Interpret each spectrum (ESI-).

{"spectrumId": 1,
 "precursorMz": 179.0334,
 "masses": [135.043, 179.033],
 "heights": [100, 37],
 "label": ["C8H7O2- loss of CO2", "precursor"]}
Assignment: Likely formula C9H8O4 ([M-H]-, ion C9H7O4-). (p = 0.90). tR 183 s. Collision energy 30.
Structure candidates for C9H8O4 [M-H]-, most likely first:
  0.18 Caffeic acid, O=C(O)C=Cc1ccc(O)c(O)c1
  0.03 COC(=O)c1ccc(C(=O)O)cc1
  0.79 none of these

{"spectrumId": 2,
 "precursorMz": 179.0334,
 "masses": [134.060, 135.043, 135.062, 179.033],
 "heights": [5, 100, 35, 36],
 "label": ["", "C8H7O2- loss of CO2", "", "precursor"]}
Assignment: Likely formula C9H8O4 ([M-H]-, ion C9H7O4-). (p = 0.87) The spectrum may be mixed. tR 186 s. Collision energy 30.
Structure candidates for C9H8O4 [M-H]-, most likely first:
  0.14 Caffeic acid, O=C(O)C=Cc1ccc(O)c(O)c1
  0.04 COC(=O)c1ccc(C(=O)O)cc1
  0.04 2,3-Dihydroxycinnamic acid, O=C(O)C=Cc1cccc(O)c1O
  0.78 none of these

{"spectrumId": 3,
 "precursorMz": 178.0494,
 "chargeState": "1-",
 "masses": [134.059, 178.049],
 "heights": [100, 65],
 "label": ["C8H8NO- loss of CO2", "precursor"]}
Assignment: Likely Hippuric acid, O=C(O)CNC(=O)c1ccccc1 (C9H9NO3, [M-H]-). (p = 0.85). tR 184 s. Collision energy 30.
Structure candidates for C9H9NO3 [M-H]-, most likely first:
  0.85 Hippuric acid, O=C(O)CNC(=O)c1ccccc1
  0.15 none of these

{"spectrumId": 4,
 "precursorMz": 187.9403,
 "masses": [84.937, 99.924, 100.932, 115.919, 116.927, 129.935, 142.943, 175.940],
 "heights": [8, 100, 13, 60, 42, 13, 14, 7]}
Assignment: Reads as inorganic or metal-containing ion. (p = 0.80). tR 184 s. Collision energy 30.

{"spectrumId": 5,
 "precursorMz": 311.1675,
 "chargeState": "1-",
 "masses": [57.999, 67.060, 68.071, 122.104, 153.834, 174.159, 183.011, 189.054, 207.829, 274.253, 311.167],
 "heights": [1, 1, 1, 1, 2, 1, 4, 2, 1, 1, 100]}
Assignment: Best ion formula, uncertain: C17H27O3S-. tR 182 s. Collision energy 30.

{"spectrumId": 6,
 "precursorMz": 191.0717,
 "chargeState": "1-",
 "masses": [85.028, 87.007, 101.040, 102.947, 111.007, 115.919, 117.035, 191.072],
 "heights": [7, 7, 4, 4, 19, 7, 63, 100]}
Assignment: Small ions: 111.007 C5H3O3-, 87.007 C3H3O3-. Formula: undetermined. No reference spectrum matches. tR 182 s. Collision energy 30.

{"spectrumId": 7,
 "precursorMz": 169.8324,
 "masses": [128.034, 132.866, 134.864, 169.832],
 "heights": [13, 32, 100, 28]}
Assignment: Reads as inorganic or metal-containing ion. This scan alone may not settle the call. (p = 0.78). tR 187 s. Collision energy 30.

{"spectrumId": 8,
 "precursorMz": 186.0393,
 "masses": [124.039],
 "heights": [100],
 "label": ["C6H6NO2- loss of CH2O3"]}
Assignment: Best ion formula, uncertain: C7H8NO5-. This scan alone may not settle the call. (p = 0.83). tR 181 s. Collision energy 30.

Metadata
Acquired on: Thermo Q Exactive Plus Orbitrap
Method: HILIC, negative mode
Run type: pooled QC
Sample metadata: material: Jejunum
Data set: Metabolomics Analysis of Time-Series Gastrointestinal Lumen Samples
